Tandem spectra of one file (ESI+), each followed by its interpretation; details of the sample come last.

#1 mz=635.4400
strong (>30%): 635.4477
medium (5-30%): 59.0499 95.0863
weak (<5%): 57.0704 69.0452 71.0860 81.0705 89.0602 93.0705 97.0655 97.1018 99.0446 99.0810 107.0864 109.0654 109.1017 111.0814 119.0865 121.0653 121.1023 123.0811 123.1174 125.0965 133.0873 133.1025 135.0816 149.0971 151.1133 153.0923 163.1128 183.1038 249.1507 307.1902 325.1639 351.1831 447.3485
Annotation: By mass alone: 163.1128 C11H15O+, 153.0923 C9H13O2+, 123.1174 C9H15+, 119.0865 C9H11+, 111.0814 C7H11O+, 109.1017 C8H13+, 107.0864 C8H11+, 97.1018 C7H13+, 95.0863 C7H11+, 93.0705 C7H9+, 89.0602 C4H9O2+, 81.0705 C6H9+, 71.0860 C5H11+, 69.0452 C3H5N2+, 59.0499 C3H7O+, 57.0704 C4H9+. No confident formula. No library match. Elutes at 5.8 min.

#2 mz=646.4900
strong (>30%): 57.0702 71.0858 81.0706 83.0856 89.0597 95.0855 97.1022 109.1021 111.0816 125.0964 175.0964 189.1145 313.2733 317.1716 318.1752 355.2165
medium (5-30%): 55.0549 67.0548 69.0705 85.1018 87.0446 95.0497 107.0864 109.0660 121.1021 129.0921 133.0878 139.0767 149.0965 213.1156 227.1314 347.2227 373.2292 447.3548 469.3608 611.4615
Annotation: Composition C35H68NO9+; not identified further. A better scan would help confirm this. Elutes at 5.8 min.
Assigned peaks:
  55.0549 = C4H7+
  57.0702 = C4H9+
  67.0548 = C5H7+
  69.0705 = C5H9+
  71.0858 = C5H11+
  81.0706 = C6H9+
  83.0856 = C6H11+
  85.1018 = C6H13+
  87.0446 = C4H7O2+
  95.0497 = C6H7O+
  95.0855 = C7H11+
  97.1022 = C7H13+
  107.0864 = C8H11+
  109.0660 = C7H9O+
  109.1021 = C8H13+
  111.0816 = C7H11O+
  129.0921 = C7H13O2+
  139.0767 = C8H11O2+
  175.0964 = C8H15O4+
  313.2733 = C19H37O3+
  347.2227 = C21H31O4+

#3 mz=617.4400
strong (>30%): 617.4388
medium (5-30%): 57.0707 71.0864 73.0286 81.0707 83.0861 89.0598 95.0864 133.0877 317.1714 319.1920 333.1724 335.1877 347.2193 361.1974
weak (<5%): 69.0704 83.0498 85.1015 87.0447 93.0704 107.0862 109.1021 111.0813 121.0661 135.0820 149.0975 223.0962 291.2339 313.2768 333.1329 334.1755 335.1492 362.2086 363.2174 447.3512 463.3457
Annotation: By mass alone: 111.0813 C7H11O+, 109.1021 C8H13+, 107.0862 C8H11+, 95.0864 C7H11+, 93.0704 C7H9+, 89.0598 C4H9O2+, 87.0447 C4H7O2+, 85.1015 C6H13+, 83.0861 C6H11+, 81.0707 C6H9+, 73.0286 C3H5O2+, 71.0864 C5H11+, 69.0704 C5H9+, 57.0707 C4H9+. Ranked ion formulas (unconfirmed): C35H62NaO7+ (score 0.12, explains 92%). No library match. Elutes at 5.8 min.

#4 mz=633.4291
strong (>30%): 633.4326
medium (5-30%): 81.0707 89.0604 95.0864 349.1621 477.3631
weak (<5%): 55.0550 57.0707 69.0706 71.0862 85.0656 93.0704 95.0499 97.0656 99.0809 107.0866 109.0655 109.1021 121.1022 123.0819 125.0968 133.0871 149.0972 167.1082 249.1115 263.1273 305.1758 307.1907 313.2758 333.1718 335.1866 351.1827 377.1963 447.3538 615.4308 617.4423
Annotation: By mass alone: 109.1021 C8H13+, 107.0866 C8H11+, 97.0656 C6H9O+, 95.0864 C7H11+, 95.0499 C6H7O+, 93.0704 C7H9+, 89.0604 C4H9O2+, 85.0656 C5H9O+, 81.0707 C6H9+, 71.0862 C5H11+, 69.0706 C5H9+, 57.0707 C4H9+, 55.0550 C4H7+. No confident formula. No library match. Elutes at 5.8 min.

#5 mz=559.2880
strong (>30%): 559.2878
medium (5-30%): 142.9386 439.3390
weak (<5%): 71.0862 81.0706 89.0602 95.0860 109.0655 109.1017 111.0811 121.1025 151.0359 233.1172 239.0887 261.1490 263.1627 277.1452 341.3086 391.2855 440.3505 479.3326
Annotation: Losses from the precursor: SO3 to 479.3326. By mass alone: 109.1017 C8H13+, 95.0860 C7H11+, 89.0602 C4H9O2+, 81.0706 C6H9+, 71.0862 C5H11+. No confident formula. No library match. Elutes at 5.9 min.

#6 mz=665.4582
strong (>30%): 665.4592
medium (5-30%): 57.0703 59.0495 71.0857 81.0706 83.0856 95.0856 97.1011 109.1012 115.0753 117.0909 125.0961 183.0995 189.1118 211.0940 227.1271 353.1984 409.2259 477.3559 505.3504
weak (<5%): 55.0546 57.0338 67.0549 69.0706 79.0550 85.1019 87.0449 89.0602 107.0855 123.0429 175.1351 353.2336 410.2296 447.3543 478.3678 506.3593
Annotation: Tentative composition C36H66NaO9+. Elutes at 5.8 min.
Assigned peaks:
  55.0546 = C4H7+
  57.0338 = C3H5O+
  57.0703 = C4H9+
  59.0495 = C3H7O+
  67.0549 = C5H7+
  69.0706 = C5H9+
  71.0857 = C5H11+
  79.0550 = C6H7+
  81.0706 = C6H9+
  83.0856 = C6H11+
  85.1019 = C6H13+
  87.0449 = C4H7O2+
  95.0856 = C7H11+
  97.1011 = C7H13+
  107.0855 = C8H11+
  109.1012 = C8H13+
  115.0753 = C6H11O2+
  117.0909 = C6H13O2+
  183.0995 = C8H16NaO3+
  189.1118 = C9H17O4+
  211.0940 = C9H16NaO4+
  353.1984 = C19H29O6+
  353.2336 = C20H33O5+
  505.3504 = C28H50NaO6+
  665.4592 = C36H66NaO9+ precursor

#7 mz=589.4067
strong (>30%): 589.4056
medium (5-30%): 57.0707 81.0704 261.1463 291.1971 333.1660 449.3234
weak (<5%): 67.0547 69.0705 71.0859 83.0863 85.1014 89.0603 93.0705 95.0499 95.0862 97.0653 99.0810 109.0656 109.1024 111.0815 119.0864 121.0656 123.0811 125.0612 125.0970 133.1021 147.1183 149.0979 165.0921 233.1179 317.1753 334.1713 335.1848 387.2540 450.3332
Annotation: [M+K]+ of C30H62O8; a weak lead is CCCCCCCCCCCCCCCCOCCOCCOCCOCCOCCOCCOCCO or something close to it. Another ion of the same compound would help confirm this. Elutes at 5.8 min.
Assigned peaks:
  57.0707 = C4H9+
  67.0547 = C5H7+
  69.0705 = C5H9+
  71.0859 = C5H11+
  81.0704 = C6H9+
  83.0863 = C6H11+
  85.1014 = C6H13+
  93.0705 = C7H9+
  95.0499 = C6H7O+
  95.0862 = C7H11+
  97.0653 = C6H9O+
  99.0810 = C6H11O+
  109.0656 = C7H9O+
  109.1024 = C8H13+
  111.0815 = C7H11O+
  119.0864 = C9H11+
  121.0656 = C8H9O+
  133.1021 = C10H13+
  165.0921 = C10H13O2+
  291.1971 = C18H27O3+
  333.1660 = C14H30KO6+
  387.2540 = C19H40KO5+
  589.4056 = C30H62KO8+ precursor

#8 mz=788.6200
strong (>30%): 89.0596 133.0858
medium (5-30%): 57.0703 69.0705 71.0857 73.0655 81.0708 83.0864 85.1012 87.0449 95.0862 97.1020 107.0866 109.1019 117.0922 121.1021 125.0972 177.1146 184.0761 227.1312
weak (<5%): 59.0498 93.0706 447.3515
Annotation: By mass alone: 117.0922 C6H13O2+, 109.1019 C8H13+, 107.0866 C8H11+, 97.1020 C7H13+, 95.0862 C7H11+, 89.0596 C4H9O2+, 87.0449 C4H7O2+, 85.1012 C6H13+, 83.0864 C6H11+, 81.0708 C6H9+, 71.0857 C5H11+, 69.0705 C5H9+, 57.0703 C4H9+. No confident formula. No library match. Elutes at 5.8 min.

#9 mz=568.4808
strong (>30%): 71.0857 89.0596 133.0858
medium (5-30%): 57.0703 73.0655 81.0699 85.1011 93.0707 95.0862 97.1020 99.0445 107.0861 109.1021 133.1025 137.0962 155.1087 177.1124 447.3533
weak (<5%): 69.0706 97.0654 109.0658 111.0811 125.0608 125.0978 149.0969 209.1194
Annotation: [M+NH4]+ of C30H62O8; a weak lead is CCCCCCCCCCCCCCCCOCCOCCOCCOCCOCCOCCOCCO or something close to it. Elutes at 5.8 min.
Assigned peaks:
  57.0703 = C4H9+
  69.0706 = C5H9+
  71.0857 = C5H11+
  73.0655 = C4H9O+
  81.0699 = C6H9+
  85.1011 = C6H13+
  93.0707 = C7H9+
  95.0862 = C7H11+
  97.0654 = C6H9O+
  97.1020 = C7H13+
  99.0445 = C5H7O2+
  107.0861 = C8H11+
  109.0658 = C7H9O+
  109.1021 = C8H13+
  111.0811 = C7H11O+
  125.0608 = C7H9O2+
  133.1025 = C10H13+
  137.0962 = C9H13O+
Possible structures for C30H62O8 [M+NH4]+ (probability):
  CCCCCCCCCCCCCCCCOCCOCCOCCOCCOCCOCCOCCO: 0.54
  none of these: 0.46

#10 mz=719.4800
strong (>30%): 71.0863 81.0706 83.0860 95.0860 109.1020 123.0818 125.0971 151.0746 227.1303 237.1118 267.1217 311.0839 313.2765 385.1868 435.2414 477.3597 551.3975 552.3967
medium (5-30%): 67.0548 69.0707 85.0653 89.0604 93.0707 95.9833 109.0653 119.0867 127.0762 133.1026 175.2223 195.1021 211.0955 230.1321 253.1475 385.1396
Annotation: By mass alone: 127.0762 C7H11O2+, 119.0867 C9H11+, 109.1020 C8H13+, 95.0860 C7H11+, 93.0707 C7H9+, 89.0604 C4H9O2+, 83.0860 C6H11+, 81.0706 C6H9+, 71.0863 C5H11+, 69.0707 C5H9+, 67.0548 C5H7+. No confident formula. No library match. Elutes at 5.8 min.

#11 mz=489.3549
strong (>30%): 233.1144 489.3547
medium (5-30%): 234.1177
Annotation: Tentative composition C28H50NaO5+. Elutes at 5.9 min.
Assigned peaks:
  233.1144 = C12H18NaO3+
  489.3547 = C28H50NaO5+ precursor

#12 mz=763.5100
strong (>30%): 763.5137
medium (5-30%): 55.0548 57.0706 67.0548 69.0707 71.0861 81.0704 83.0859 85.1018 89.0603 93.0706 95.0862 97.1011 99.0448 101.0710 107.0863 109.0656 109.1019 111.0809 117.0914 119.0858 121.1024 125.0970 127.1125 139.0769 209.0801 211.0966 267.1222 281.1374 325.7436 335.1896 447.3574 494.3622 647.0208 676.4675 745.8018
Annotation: By mass alone: 127.1125 C8H15O+, 119.0858 C9H11+, 109.1019 C8H13+, 109.0656 C7H9O+, 107.0863 C8H11+, 101.0710 C4H9N2O+, 99.0448 C5H7O2+, 97.1011 C7H13+, 95.0862 C7H11+, 93.0706 C7H9+, 89.0603 C4H9O2+, 85.1018 C6H13+, 83.0859 C6H11+, 81.0704 C6H9+, 71.0861 C5H11+, 69.0707 C5H9+, 67.0548 C5H7+, 57.0706 C4H9+, 55.0548 C4H7+. No confident formula. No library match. Elutes at 5.8 min.

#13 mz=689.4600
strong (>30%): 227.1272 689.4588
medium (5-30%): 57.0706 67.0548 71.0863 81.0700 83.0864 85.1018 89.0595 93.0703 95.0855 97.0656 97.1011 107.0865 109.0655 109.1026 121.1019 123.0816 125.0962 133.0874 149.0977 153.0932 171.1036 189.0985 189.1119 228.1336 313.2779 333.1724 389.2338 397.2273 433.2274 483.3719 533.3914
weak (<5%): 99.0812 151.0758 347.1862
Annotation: By mass alone: 107.0865 C8H11+, 99.0812 C6H11O+, 97.1011 C7H13+, 97.0656 C6H9O+, 95.0855 C7H11+, 93.0703 C7H9+, 89.0595 C4H9O2+, 85.1018 C6H13+, 83.0864 C6H11+, 81.0700 C6H9+, 71.0863 C5H11+, 67.0548 C5H7+, 57.0706 C4H9+. No confident formula. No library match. Elutes at 5.8 min.

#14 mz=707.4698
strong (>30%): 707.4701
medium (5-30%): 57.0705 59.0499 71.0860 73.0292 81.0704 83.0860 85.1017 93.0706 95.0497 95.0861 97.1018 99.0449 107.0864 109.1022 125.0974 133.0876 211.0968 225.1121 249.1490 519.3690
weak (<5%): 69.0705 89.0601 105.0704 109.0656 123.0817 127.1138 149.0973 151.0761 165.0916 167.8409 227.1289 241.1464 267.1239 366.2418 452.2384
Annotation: By mass alone: 109.1022 C8H13+, 109.0656 C7H9O+, 107.0864 C8H11+, 105.0704 C8H9+, 99.0449 C5H7O2+, 97.1018 C7H13+, 95.0861 C7H11+, 93.0706 C7H9+, 89.0601 C4H9O2+, 85.1017 C6H13+, 83.0860 C6H11+, 81.0704 C6H9+, 73.0292 C3H5O2+, 71.0860 C5H11+, 69.0705 C5H9+, 59.0499 C3H7O+, 57.0705 C4H9+. Ranked ion formulas (unconfirmed): C40H67O10+ (score 0.18, explains 96%). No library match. Elutes at 5.8 min.

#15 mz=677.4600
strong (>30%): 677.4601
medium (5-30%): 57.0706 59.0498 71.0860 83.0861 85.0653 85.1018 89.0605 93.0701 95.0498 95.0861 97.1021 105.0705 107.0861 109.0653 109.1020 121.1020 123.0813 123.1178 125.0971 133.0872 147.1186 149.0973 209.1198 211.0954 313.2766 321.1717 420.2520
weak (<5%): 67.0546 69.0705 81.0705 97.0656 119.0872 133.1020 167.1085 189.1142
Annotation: Tentative composition C34H70KO10+. Another ion of the same compound would help confirm this. Elutes at 5.8 min.
Assigned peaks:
  57.0706 = C4H9+
  59.0498 = C3H7O+
  67.0546 = C5H7+
  69.0705 = C5H9+
  71.0860 = C5H11+
  81.0705 = C6H9+
  83.0861 = C6H11+
  85.0653 = C5H9O+
  85.1018 = C6H13+
  93.0701 = C7H9+
  95.0498 = C6H7O+
  95.0861 = C7H11+
  97.0656 = C6H9O+
  97.1021 = C7H13+
  105.0705 = C8H9+
  107.0861 = C8H11+
  109.0653 = C7H9O+
  109.1020 = C8H13+
  123.1178 = C9H15+
  133.1020 = C10H13+
  211.0954 = C11H15O4+
  677.4601 = C34H70KO10+ precursor

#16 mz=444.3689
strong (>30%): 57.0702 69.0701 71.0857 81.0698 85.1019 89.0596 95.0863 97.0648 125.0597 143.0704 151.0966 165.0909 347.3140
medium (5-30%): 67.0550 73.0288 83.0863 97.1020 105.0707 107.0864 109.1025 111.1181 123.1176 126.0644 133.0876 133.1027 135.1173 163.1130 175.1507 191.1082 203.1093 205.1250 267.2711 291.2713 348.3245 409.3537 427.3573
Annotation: Tentative composition C25H50NO5+. Elutes at 5.8 min.
Assigned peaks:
  57.0702 = C4H9+
  67.0550 = C5H7+
  69.0701 = C5H9+
  71.0857 = C5H11+
  73.0288 = C3H5O2+
  81.0698 = C6H9+
  83.0863 = C6H11+
  85.1019 = C6H13+
  95.0863 = C7H11+
  97.0648 = C6H9O+
  97.1020 = C7H13+
  105.0707 = C8H9+
  107.0864 = C8H11+
  109.1025 = C8H13+
  111.1181 = C8H15+
  123.1176 = C9H15+
  125.0597 = C7H9O2+
  135.1173 = C10H15+
  143.0704 = C7H11O3+
  151.0966 = C6H15O4+
  163.1130 = C11H15O+
  165.0909 = C10H13O2+
  191.1082 = C12H15O2+
  347.3140 = C20H43O4+ (loss of C5H7NO)
  348.3245 = C23H42NO+ (loss of C2H8O4)

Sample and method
Organism: Homo sapiens
Mass spectrometer: Q Exactive
Preparation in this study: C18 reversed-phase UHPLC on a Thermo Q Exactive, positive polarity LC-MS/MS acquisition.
Material: feces
Method: C18 RP-UHPLC, positive mode, Q Exactive
Project: ONR HumanStudy
Repository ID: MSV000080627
